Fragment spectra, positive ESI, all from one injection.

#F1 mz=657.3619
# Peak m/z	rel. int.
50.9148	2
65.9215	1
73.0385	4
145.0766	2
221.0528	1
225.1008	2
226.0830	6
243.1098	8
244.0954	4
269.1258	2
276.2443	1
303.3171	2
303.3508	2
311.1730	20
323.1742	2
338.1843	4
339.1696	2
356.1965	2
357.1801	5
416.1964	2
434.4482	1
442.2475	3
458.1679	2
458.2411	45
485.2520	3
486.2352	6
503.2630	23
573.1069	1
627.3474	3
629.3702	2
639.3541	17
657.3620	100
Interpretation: [M+Na]+ of C36H50N4O6; a weak lead is CC(=O)NC(CCc1ccccc1)C(=O)NC(CC(C)C)C(=O)NC(Cc1ccccc1)C(=O)NC(CC(C)C)C(=O)C1(C)CO1 or something close to it. Likely class: Polypeptides. Observed at 10.9 min.
Fragment ions: 145.0766 C9H9N2+; 225.1008 C12H14N2NaO+; 226.0830 C9H12N3O4+; 244.0954 C12H15NNaO3+; 311.1730 C17H24N2NaO2+; 323.1742 C18H24N2NaO2+; 338.1843 C18H25N3NaO2+; 356.1965 C20H26N3O3+; 442.2475 C26H33N3NaO2+; 458.1679 C24H25N3NaO5+; 458.2411 C26H33N3NaO3+; 485.2520 C27H34N4NaO3+; 503.2630 C27H36N4NaO4+; 639.3541 C36H48N4NaO5+ (loss of H2O); 657.3620 C36H50N4NaO6+ precursor
Ranked candidates for C36H50N4O6 [M+Na]+: 0.62 CC(=O)NC(CCc1ccccc1)C(=O)NC(CC(C)C)C(=O)NC(Cc1ccccc1)C(=O)NC(CC(C)C)C(=O)C1(C)CO1; 0.38 other

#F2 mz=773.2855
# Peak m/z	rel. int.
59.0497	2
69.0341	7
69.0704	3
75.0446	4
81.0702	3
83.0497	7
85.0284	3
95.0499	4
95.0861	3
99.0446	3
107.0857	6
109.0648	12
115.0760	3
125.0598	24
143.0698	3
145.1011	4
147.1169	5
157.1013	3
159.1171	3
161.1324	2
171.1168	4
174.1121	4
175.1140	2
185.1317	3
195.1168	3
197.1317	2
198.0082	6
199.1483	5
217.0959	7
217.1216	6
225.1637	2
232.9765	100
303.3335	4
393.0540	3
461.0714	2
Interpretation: By mass alone: 147.1169 C11H15+, 125.0598 C7H9O2+, 109.0648 C7H9O+, 107.0857 C8H11+, 83.0497 C5H7O+. Observed at 10.9 min.

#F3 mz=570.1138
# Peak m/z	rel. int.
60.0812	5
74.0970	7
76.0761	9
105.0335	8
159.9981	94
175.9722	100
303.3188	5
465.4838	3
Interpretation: By mass alone: 76.0761 C3H10NO+, 74.0970 C4H12N+, 60.0812 C3H10N+. Formula candidates: C25H26NNaO11P+ 0.20. Observed at 10.9 min.

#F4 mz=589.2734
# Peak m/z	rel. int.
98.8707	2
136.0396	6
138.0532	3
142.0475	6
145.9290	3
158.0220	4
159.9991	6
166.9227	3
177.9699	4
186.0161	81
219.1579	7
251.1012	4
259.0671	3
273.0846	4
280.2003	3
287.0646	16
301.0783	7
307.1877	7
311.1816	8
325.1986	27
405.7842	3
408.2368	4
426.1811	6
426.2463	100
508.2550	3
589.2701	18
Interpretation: Best ion formula, uncertain: C28H42N2NaO10+. Another ion of the same compound would help confirm this. Observed at 10.9 min.
Fragment ions: 136.0396 C7H6NO2+; 142.0475 C4H9NNaO3+; 158.0220 C7H5NNaO2+; 186.0161 C8H5NNaO3+; 287.0646 C12H12N2NaO5+; 311.1816 C12H27N2O7+; 325.1986 C16H30NaO5+; 408.2368 C20H35NNaO6+; 426.2463 C20H37NNaO7+; 589.2701 C28H42N2NaO10+ precursor

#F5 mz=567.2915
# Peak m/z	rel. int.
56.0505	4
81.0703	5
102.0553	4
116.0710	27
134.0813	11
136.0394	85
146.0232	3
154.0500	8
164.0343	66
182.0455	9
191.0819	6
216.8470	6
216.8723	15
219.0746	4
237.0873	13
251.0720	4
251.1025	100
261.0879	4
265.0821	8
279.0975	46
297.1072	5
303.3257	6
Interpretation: Best ion formula, uncertain: C28H43N2O10+. Observed at 11.0 min.
Fragment ions: 81.0703 C6H9+; 116.0710 C5H10NO2+; 134.0813 C5H12NO3+; 136.0394 C7H6NO2+; 154.0500 C7H8NO3+; 164.0343 C8H6NO3+; 182.0455 C8H8NO4+; 191.0819 C10H11N2O2+; 237.0873 C11H13N2O4+; 251.1025 C12H15N2O4+; 265.0821 C12H13N2O5+; 279.0975 C13H15N2O5+

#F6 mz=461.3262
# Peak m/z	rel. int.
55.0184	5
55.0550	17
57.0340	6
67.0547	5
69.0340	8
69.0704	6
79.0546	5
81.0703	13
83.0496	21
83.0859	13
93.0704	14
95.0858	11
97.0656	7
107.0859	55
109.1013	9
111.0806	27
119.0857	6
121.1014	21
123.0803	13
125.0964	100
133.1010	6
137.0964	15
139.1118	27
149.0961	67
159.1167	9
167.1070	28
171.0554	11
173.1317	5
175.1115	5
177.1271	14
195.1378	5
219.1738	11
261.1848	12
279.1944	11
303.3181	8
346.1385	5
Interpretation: Best ion formula, uncertain: C28H45O5+. Observed at 11.0 min.
Fragment ions: 55.0184 C3H3O+; 55.0550 C4H7+; 57.0340 C3H5O+; 67.0547 C5H7+; 69.0340 C4H5O+; 69.0704 C5H9+; 79.0546 C6H7+; 81.0703 C6H9+; 83.0496 C5H7O+; 83.0859 C6H11+; 93.0704 C7H9+; 95.0858 C7H11+; 97.0656 C6H9O+; 107.0859 C8H11+; 109.1013 C8H13+; 111.0806 C7H11O+; 119.0857 C9H11+; 121.1014 C9H13+; 123.0803 C8H11O+; 125.0964 C8H13O+; 133.1010 C10H13+; 137.0964 C9H13O+; 139.1118 C9H15O+; 149.0961 C10H13O+; 159.1167 C12H15+; 167.1070 C10H15O2+; 175.1115 C12H15O+; 177.1271 C12H17O+; 195.1378 C12H19O2+; 219.1738 C15H23O+; 261.1848 C17H25O2+

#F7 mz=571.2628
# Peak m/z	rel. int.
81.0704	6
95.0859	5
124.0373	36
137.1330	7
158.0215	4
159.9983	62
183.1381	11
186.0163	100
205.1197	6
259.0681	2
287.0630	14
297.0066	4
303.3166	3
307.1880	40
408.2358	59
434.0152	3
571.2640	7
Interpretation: Tentatively Antimycin A, CCCCCCC1C(=O)OC(C)C(NC(=O)c2cccc(NC=O)c2O)C(=O)OC(C)C1OC(=O)CC(C)C (C28H40N2O9, [M+Na]+). Likely class: Benzene and substituted derivatives. Observed at 11.0 min.
Fragment ions: 81.0704 C6H9+; 95.0859 C7H11+; 124.0373 C4H7NNaO2+; 137.1330 C10H17+; 158.0215 C7H5NNaO2+; 183.1381 C11H19O2+; 186.0163 C8H5NNaO3+; 205.1197 C11H18NaO2+; 287.0630 C11H13NO8+•; 307.1880 C16H28NaO4+; 408.2358 C20H35NNaO6+; 571.2640 C28H40N2NaO9+ precursor
Ranked candidates for C28H40N2O9 [M+Na]+: 0.63 Antimycin A, CCCCCCC1C(=O)OC(C)C(NC(=O)c2cccc(NC=O)c2O)C(=O)OC(C)C1OC(=O)CC(C)C; 0.14 Antimycin A1a, CCCCCCC1C(=O)OC(C)C(NC(=O)c2cccc(NC=O)c2O)C(=O)OC(C)C1OC(=O)C(C)CC; 0.03 CCCCCCC1C(=O)OC(C)C(NC(=O)c2cccc(NC=O)c2O)C(=O)OC(C)C1C(C)(CC)C(=O)O; 0.20 other

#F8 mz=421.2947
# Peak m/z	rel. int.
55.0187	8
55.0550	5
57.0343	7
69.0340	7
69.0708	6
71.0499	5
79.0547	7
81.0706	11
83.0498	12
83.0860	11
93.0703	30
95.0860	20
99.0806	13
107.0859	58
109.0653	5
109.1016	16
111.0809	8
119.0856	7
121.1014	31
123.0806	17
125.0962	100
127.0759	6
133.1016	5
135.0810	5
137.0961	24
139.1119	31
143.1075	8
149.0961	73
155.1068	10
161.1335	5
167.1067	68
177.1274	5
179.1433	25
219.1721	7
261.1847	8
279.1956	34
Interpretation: Best ion formula, uncertain: C25H41O5+. Observed at 11.0 min.
Fragment ions: 55.0187 C3H3O+; 55.0550 C4H7+; 57.0343 C3H5O+; 69.0340 C4H5O+; 69.0708 C5H9+; 71.0499 C4H7O+; 79.0547 C6H7+; 81.0706 C6H9+; 83.0498 C5H7O+; 83.0860 C6H11+; 93.0703 C7H9+; 95.0860 C7H11+; 99.0806 C6H11O+; 107.0859 C8H11+; 109.0653 C7H9O+; 109.1016 C8H13+; 111.0809 C7H11O+; 119.0856 C9H11+; 121.1014 C9H13+; 123.0806 C8H11O+; 125.0962 C8H13O+; 127.0759 C7H11O2+; 133.1016 C10H13+; 135.0810 C9H11O+; 137.0961 C9H13O+; 139.1119 C9H15O+; 143.1075 C8H15O2+; 149.0961 C10H13O+; 155.1068 C9H15O2+; 161.1335 C12H17+; 167.1067 C10H15O2+; 177.1274 C12H17O+; 179.1433 C12H19O+; 261.1847 C17H25O2+; 279.1956 C17H27O3+

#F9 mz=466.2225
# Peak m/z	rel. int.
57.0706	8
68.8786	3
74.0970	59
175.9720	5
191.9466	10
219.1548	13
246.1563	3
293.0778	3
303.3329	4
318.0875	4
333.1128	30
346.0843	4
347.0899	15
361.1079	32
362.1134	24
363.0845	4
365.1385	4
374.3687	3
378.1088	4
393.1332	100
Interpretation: Best ion formula, uncertain: C27H32NO6+. This spectrum alone may not be enough to confirm it. Observed at 11.0 min.
Fragment ions: 57.0706 C4H9+; 74.0970 C4H12N+; 333.1128 C21H17O4+; 393.1332 C23H21O6+ (loss of C4H11N)

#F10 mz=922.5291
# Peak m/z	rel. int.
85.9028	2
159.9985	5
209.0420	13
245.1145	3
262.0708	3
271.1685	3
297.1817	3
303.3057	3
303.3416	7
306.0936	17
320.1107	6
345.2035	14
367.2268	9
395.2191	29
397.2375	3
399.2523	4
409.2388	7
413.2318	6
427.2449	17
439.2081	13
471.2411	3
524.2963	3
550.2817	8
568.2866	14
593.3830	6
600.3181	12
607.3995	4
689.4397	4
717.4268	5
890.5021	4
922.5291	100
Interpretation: [M+Na]+ of C50H77NO13; a weak lead is COC1CC(CC(C)C2CC(=O)C(C)C=C(C)C(O)C(OC)C(=O)C(C)CC(C)C=CC=CC=C(C)C(O)CC3CCC(C)C(O)(O3)C(=O)C(=O)N3CCCCC3C(=O)O2)CCC1O or something close to it. Observed at 11.1 min.
Fragment ions: 209.0420 C8H10NaO5+; 245.1145 C13H18NaO3+; 262.0708 C13H12NO5+; 303.3057 C22H39+; 320.1107 C14H19NNaO6+; 345.2035 C19H30NaO4+; 367.2268 C24H31O3+; 395.2191 C23H32NaO4+; 397.2375 C25H33O4+; 399.2523 C25H35O4+; 409.2388 C26H33O4+; 413.2318 C25H33O5+; 427.2449 C24H36NaO5+; 471.2411 C30H33NO4+•; 550.2817 C32H40NO7+; 568.2866 C27H45NaO11+•; 600.3181 C33H46NO9+; 607.3995 C38H55O6+; 689.4397 C41H62NaO7+; 890.5021 C49H73NNaO12+ (loss of CH4O); 922.5291 C50H77NNaO13+ precursor
Ranked candidates for C50H77NO13 [M+Na]+: 0.18 COC1CC2CCC(C)C(O)(O2)C(=O)C(=O)N2CCCCC2C(=O)OC(C(C)CC2CCC(O)C(OC)C2)CC(=O)C(C)C=C(C)C(O)C(O)C(=O)C(C)CC(C)C=CC=CC=C1C; 0.12 COC1CC(CC(C)C2CC(=O)C(C)C=C(C)C(O)C(OC)C(=O)C(C)CC(C)C=CC=CC=C(C)C(O)CC3CCC(C)C(O)(O3)C(=O)C(=O)N3CCCCC3C(=O)O2)CCC1O; 0.06 COC1CC2CCC(C)C(O)(O2)C(=O)C(=O)N2CCCCC2C(=O)OC(C(C)CC2CCC(O)C(O)C2)CC(=O)C(C)=CC(C)C(O)C(OC)C(=O)C(C)CC(C)C=CC=CC=C1C; 0.04 COC1CC2CCC(C)C(O)(O2)C(=O)C(=O)N2CCCCC2C(=O)OC(C(C)CC2CCC(O)C(OC)C2)CC(=O)C=CC(C)C(O)C(OC)C(=O)C(C)CC(C)C=CC=CC=C1C; 0.04 COC1CC2CCC(C)C(O)(O2)C(=O)C(=O)N2CCCCC2C(=O)OC(C(C)CC2CCC(O)C(OC)C2)CC(=O)C(C)=CC(C)C(O)C(OC)C(=O)CCC(C)C=CC=CC=C1C; 0.56 other

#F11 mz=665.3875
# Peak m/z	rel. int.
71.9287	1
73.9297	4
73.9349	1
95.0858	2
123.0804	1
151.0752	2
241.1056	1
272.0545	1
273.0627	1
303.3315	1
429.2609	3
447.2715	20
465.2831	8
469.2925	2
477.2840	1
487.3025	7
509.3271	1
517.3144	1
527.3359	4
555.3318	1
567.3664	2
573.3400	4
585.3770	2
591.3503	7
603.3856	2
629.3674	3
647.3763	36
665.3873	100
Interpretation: [M+Na]+ of C34H58O11; a weak lead is 3-O-Demethylmonensin B, CC1CC(C)C(O)(CO)OC1C1CC(C)C(C2(C)CCC(C3(C)CCC4(CC(O)C(C)C(C(C)C(O)C(C)C(=O)O)O4)O3)O2)O1 or something close to it. Likely class: Fatty Acyls. Observed at 11.1 min.
Fragment ions: 95.0858 C7H11+; 123.0804 C8H11O+; 151.0752 C9H11O2+; 429.2609 C24H38NaO5+; 447.2715 C24H40NaO6+; 465.2831 C24H42NaO7+; 469.2925 C27H42NaO5+; 487.3025 C27H44NaO6+; 573.3400 C31H50NaO8+ (loss of C3H8O3); 585.3770 C33H54NaO7+ (loss of CH4O4); 591.3503 C31H52NaO9+ (loss of C3H6O2); 647.3763 C34H56NaO10+ (loss of H2O); 665.3873 C34H58NaO11+ precursor
Ranked candidates for C34H58O11 [M+Na]+: 0.27 3-O-Demethylmonensin B, CC1CC(C)C(O)(CO)OC1C1CC(C)C(C2(C)CCC(C3(C)CCC4(CC(O)C(C)C(C(C)C(O)C(C)C(=O)O)O4)O3)O2)O1; 0.73 other

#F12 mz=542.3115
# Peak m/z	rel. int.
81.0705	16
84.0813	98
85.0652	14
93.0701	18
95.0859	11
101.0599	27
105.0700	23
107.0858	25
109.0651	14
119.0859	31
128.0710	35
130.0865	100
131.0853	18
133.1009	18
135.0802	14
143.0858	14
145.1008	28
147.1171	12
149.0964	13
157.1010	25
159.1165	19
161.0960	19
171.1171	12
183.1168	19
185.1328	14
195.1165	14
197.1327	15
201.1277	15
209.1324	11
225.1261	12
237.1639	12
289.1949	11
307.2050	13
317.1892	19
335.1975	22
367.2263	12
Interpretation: By mass alone: 171.1171 C13H15+, 161.0960 C11H13O+, 157.1010 C12H13+, 149.0964 C10H13O+, 147.1171 C11H15+, 143.0858 C11H11+, 135.0802 C9H11O+, 133.1009 C10H13+, 131.0853 C10H11+, 130.0865 C6H12NO2+, 128.0710 C6H10NO2+, 119.0859 C9H11+, 109.0651 C7H9O+, 107.0858 C8H11+, 105.0700 C8H9+, 101.0599 C5H9O2+, 95.0859 C7H11+, 93.0701 C7H9+, 85.0652 C5H9O+, 84.0813 C5H10N+. Often a marker: 84.0813 (lysine or pipecolate immonium); isomers are possible. Observed at 11.1 min.

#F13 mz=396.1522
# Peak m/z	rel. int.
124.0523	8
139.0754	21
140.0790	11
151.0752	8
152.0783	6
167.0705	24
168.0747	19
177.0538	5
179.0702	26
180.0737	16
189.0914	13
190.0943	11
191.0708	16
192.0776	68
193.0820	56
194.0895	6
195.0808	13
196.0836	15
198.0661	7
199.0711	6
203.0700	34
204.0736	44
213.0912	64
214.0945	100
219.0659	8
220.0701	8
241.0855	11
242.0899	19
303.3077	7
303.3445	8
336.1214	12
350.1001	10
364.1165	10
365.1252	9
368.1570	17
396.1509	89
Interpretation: Losses from the precursor: CO to 368.1570. By mass alone: 167.0705 C9H11O3+, 139.0754 C8H11O2+. Observed at 11.1 min.

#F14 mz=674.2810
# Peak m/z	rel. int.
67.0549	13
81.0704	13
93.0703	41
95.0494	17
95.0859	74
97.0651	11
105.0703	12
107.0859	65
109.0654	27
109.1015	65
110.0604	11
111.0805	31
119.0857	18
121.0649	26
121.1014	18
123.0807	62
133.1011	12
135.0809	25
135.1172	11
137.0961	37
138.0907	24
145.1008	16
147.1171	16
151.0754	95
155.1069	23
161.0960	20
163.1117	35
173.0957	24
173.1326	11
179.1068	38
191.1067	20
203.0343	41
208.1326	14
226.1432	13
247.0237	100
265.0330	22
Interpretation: Formula candidates: C34H44NO13+ 0.53. Under C34H44NO13+: main product ions: 247.0237 C12H7O6+, 226.1432 C12H20NO3+, 208.1326 C12H18NO2+, 203.0343 C11H7O4+, 191.1067 C12H15O2+, 179.1068 C11H15O2+, 173.1326 C13H17+, 173.0957 C12H13O+, 163.1117 C11H15O+, 161.0960 C11H13O+, 155.1069 C9H15O2+, 151.0754 C9H11O2+, 147.1171 C11H15+, 145.1008 C11H13+, 137.0961 C9H13O+, 135.1172 C10H15+, 135.0809 C9H11O+, 133.1011 C10H13+, 123.0807 C8H11O+, 121.1014 C9H13+, 121.0649 C8H9O+, 119.0857 C9H11+, 111.0805 C7H11O+, 109.1015 C8H13+, 109.0654 C7H9O+, 107.0859 C8H11+, 105.0703 C8H9+, 97.0651 C6H9O+, 95.0859 C7H11+, 95.0494 C6H7O+, 93.0703 C7H9+, 81.0704 C6H9+, 67.0549 C5H7+. Observed at 11.1 min.

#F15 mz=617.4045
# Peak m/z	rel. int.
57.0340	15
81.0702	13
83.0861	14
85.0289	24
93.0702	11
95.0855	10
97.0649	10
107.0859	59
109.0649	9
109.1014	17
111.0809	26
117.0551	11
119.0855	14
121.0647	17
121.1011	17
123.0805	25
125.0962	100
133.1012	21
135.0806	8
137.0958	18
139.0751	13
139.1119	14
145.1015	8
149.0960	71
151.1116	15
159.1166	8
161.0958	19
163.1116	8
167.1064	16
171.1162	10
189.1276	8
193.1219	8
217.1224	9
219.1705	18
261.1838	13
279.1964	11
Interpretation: Best ion formula, uncertain: C36H57O8+. Observed at 11.2 min.
Fragment ions: 57.0340 C3H5O+; 81.0702 C6H9+; 83.0861 C6H11+; 85.0289 C4H5O2+; 93.0702 C7H9+; 95.0855 C7H11+; 97.0649 C6H9O+; 107.0859 C8H11+; 109.0649 C7H9O+; 109.1014 C8H13+; 111.0809 C7H11O+; 117.0551 C5H9O3+; 119.0855 C9H11+; 121.0647 C8H9O+; 121.1011 C9H13+; 123.0805 C8H11O+; 125.0962 C8H13O+; 133.1012 C10H13+; 135.0806 C9H11O+; 137.0958 C9H13O+; 139.0751 C8H11O2+; 139.1119 C9H15O+; 145.1015 C11H13+; 149.0960 C10H13O+; 151.1116 C10H15O+; 159.1166 C12H15+; 161.0958 C11H13O+; 163.1116 C11H15O+; 167.1064 C10H15O2+; 171.1162 C13H15+; 189.1276 C13H17O+; 193.1219 C12H17O2+; 217.1224 C14H17O2+; 279.1964 C17H27O3+

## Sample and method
Mass spectrometer: Q Exactive HF
Preparation in this study: Mixture of known natural product standards analysed on a Q Exactive HF with DDA MS/MS or all-ion fragmentation.
Study design: A mixture of known natural products was analysed to compare data-dependent MS/MS acquisition with all-ion fragmentation on the same instrument. The runs differ only in acquisition mode.
This injection: run type: standard; material: mixture of known natural products; method: data dependent acquisition MS/MS (DDA), Q Exactive HF
Title: DDA MS/MS and AIF of a mixture of known Natural Products.
Tags: DDA, AIF, Natural Products
Repository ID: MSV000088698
